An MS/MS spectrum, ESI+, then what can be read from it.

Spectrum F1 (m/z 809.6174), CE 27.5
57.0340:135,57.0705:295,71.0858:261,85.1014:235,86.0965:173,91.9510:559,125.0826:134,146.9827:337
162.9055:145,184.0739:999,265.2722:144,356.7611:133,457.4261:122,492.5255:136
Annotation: Small ions: 86.0965 C5H12N+, 85.1014 C6H13+, 71.0858 C5H11+, 57.0705 C4H9+, 57.0340 C3H5O+. No formula scored well. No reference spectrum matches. RT 14.7 min.

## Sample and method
Sample origin: Mus musculus
MS platform: Thermo Q Exactive Orbitrap
Material: blood plasma
Medium: control diet
Treatment: vehicle
Run details: diet: ctrl; chromatography: Reversed phase; Thermo Acclaim C30 (150 x 2.1mm,3um); sample source: Plasma
Project: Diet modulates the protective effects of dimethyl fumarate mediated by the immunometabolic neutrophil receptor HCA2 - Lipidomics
